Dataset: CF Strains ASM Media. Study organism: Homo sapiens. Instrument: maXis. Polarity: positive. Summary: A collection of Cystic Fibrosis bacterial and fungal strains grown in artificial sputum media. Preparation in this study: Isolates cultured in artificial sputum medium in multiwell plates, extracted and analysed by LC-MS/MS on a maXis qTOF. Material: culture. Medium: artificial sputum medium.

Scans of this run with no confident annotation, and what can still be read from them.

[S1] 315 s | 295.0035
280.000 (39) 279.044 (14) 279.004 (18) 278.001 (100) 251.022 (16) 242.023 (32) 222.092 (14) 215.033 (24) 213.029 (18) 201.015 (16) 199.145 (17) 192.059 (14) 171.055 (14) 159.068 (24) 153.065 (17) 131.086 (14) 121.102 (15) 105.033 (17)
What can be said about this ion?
Ion C13H9Cl2N2O2+, likely [M+H]+ of C13H8Cl2N2O2; structure open. Some main peaks are unassigned, so the spectrum may be mixed.

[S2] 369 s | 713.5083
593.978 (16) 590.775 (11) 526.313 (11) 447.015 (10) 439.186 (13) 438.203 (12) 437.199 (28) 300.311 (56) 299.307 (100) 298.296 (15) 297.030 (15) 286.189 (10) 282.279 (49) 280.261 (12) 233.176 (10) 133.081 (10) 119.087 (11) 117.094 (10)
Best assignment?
Small ions: 119.087 C9H11+.

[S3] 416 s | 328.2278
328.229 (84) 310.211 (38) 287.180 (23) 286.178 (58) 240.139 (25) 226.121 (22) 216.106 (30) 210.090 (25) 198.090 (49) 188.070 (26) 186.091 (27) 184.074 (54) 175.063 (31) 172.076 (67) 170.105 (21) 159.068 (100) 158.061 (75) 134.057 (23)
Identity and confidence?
Tentative formulas, best first: C21H30NO2+, score 0.76. The first would be C21H29NO2 as [M+H]+. Under C21H30NO2+: fragment formulas: 240.139 C16H18NO+, 226.121 C15H16NO+, 198.090 C13H12NO+, 188.070 C11H10NO2+, 186.091 C12H12NO+, 184.074 C12H10NO+, 172.076 C11H10NO+, 158.061 C10H8NO+. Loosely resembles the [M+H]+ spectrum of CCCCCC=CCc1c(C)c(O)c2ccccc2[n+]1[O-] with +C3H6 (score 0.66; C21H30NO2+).

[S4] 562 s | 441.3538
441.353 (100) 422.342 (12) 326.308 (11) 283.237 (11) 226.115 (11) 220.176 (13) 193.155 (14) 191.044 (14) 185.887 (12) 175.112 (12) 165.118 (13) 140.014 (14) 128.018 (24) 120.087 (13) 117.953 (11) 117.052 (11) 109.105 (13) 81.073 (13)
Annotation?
Unknown.

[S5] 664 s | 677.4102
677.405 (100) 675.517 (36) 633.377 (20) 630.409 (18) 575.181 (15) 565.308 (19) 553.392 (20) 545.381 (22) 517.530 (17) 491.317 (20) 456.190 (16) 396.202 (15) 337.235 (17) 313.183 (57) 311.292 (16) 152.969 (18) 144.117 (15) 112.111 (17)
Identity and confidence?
Small ions: 112.111 C7H14N+.

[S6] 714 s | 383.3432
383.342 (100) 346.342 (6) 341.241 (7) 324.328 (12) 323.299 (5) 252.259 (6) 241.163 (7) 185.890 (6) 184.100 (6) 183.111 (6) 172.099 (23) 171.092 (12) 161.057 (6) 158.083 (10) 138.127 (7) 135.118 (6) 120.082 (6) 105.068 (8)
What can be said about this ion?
Best ion formula, uncertain: C26H43N2+.

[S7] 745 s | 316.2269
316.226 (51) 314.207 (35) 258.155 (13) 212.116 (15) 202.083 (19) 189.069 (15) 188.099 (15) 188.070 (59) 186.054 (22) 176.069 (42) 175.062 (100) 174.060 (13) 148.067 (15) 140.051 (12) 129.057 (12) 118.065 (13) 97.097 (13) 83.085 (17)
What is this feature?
Ion C20H30NO2+, likely [M+H]+ of C20H29NO2; structure open.
